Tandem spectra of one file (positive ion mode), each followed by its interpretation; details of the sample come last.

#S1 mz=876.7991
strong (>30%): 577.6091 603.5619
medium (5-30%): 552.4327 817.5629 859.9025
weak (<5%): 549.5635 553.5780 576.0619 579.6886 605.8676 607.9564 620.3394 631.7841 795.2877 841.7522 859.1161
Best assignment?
Ion formula C55H106NO6+; adduct and structure open. This scan alone may not settle the call. Elutes at 70.5 min.

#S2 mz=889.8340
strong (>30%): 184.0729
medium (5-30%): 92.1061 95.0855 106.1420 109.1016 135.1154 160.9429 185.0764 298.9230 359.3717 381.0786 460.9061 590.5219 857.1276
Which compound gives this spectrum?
By mass alone: 109.1016 C8H13+, 95.0855 C7H11+. Elutes at 71.6 min.

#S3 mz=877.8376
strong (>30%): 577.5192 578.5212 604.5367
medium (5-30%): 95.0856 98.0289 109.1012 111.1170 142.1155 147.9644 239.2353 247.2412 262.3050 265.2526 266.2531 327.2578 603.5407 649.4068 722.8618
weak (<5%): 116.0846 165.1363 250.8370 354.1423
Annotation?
By mass alone: 111.1170 C8H15+, 109.1012 C8H13+, 95.0856 C7H11+. Elutes at 71.8 min.

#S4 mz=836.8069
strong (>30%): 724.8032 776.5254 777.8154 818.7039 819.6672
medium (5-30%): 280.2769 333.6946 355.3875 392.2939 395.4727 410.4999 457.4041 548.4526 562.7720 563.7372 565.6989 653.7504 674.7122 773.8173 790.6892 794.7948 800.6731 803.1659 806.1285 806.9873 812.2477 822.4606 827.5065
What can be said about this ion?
Best ion formula, uncertain: C53H106NO5+. Elutes at 75.9 min.

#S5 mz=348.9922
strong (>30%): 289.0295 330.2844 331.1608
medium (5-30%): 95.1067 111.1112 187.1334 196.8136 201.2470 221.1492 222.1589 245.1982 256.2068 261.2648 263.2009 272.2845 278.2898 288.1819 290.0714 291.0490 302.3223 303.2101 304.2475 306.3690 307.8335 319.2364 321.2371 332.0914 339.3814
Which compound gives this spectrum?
Likely inorganic or metal-containing ion. This scan alone may not settle the call. Elutes at 79.1 min.

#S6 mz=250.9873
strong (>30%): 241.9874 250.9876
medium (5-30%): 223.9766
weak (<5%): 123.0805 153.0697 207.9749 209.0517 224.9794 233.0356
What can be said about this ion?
Likely inorganic or metal-containing ion. Elutes at 80.4 min.

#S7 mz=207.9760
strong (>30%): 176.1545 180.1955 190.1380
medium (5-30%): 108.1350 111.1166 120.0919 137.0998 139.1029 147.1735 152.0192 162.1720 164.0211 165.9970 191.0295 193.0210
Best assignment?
Not annotated. Elutes at 81.1 min.

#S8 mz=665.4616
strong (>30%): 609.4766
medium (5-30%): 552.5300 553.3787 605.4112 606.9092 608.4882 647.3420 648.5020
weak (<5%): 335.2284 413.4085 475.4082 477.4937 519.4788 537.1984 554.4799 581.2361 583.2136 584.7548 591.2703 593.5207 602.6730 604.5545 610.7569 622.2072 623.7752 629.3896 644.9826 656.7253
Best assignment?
Best ion formula, uncertain: C42H64O4P+. The selected precursor is its M+2 isotope peak. Elutes at 81.1 min.

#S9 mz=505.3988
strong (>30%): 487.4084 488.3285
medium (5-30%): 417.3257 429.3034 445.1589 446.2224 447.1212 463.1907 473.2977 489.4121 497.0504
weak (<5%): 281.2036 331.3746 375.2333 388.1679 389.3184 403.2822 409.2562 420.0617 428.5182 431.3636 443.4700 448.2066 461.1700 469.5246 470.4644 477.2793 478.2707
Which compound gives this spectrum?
Best ion formula, uncertain: C30H53N2O4+. This scan alone may not settle the call. Some main peaks are unassigned, so the spectrum may be mixed. Elutes at 81.7 min.

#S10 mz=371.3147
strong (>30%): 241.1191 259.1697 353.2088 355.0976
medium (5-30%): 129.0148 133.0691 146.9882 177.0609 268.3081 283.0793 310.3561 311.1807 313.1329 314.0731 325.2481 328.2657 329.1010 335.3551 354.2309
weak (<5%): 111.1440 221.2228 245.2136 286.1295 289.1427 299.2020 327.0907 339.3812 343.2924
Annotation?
Ion formula C22H43O4+; adduct and structure open. This scan alone may not settle the call. Some main peaks are unassigned, so the spectrum may be mixed. Elutes at 82.0 min.

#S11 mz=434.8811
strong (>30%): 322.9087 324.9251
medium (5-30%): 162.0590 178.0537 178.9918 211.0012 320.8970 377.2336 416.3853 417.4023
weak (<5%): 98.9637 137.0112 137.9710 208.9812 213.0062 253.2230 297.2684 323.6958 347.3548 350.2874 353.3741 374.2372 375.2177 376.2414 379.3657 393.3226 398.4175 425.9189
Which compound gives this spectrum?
Likely inorganic or metal-containing ion. This scan alone may not settle the call. Elutes at 82.0 min.

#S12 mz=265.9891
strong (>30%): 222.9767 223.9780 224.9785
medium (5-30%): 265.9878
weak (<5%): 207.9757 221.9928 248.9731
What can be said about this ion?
Likely inorganic or metal-containing ion. Elutes at 82.7 min.

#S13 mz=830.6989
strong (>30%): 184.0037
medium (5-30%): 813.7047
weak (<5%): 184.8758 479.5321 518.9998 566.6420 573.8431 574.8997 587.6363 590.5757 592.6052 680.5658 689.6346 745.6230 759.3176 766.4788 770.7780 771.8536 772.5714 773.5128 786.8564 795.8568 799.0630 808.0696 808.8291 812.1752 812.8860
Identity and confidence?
Best ion formula, uncertain: C48H97NO7P+. Elutes at 83.5 min.

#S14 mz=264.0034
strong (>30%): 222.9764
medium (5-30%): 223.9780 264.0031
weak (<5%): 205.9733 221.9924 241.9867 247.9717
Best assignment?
Likely inorganic or metal-containing ion. Elutes at 83.5 min.

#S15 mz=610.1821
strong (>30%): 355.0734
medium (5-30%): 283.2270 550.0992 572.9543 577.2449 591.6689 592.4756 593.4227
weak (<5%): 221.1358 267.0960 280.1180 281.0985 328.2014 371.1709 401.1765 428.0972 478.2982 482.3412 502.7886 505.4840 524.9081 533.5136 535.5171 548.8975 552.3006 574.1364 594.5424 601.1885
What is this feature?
Likely siloxane background ion. This scan alone may not settle the call. Elutes at 84.0 min.

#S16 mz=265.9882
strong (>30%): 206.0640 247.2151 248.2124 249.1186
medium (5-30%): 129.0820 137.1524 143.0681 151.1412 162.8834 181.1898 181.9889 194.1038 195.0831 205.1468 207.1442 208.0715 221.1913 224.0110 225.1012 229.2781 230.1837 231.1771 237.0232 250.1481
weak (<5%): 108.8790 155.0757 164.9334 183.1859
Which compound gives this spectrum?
Likely inorganic or metal-containing ion. This scan alone may not settle the call. Elutes at 84.1 min.

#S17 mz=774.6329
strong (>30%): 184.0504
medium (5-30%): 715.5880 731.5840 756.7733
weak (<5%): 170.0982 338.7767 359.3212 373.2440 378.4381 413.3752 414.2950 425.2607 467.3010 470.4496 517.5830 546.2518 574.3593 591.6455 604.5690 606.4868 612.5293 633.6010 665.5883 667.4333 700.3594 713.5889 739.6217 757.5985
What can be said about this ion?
Tentatively the lipid PC O-36:1 (C44H88NO7P, [M+H]+). This scan alone may not settle the call. Elutes at 84.2 min.

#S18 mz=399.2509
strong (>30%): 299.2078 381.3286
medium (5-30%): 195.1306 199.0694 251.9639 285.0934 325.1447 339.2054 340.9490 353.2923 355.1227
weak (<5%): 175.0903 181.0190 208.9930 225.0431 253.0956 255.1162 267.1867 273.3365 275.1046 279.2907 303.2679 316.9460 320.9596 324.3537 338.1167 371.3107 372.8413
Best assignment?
Best ion formula, uncertain: C18H40O7P+. Elutes at 84.3 min.

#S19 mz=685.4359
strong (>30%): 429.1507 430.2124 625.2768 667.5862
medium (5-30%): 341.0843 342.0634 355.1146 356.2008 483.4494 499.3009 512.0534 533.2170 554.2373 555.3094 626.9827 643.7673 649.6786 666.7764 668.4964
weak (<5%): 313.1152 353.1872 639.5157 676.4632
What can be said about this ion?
Ion formula C42H63NaO4P+; adduct and structure open. This ion alone may not settle the call. Elutes at 85.4 min.

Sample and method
Organism: Homo sapiens
Mass spectrometer: LTQ Orbitrap Velos
This injection: material: cultured lung cells, lipid extract; extract: MPLEx chloroform/methanol, organic phase (lipids); strain: Calu-3; method: lipidomics LC-MS/MS, positive mode, C18 column, LTQ Orbitrap Velos; time: 48 h; treatment: pandemic H1N1 influenza virus (Cal04)
Study: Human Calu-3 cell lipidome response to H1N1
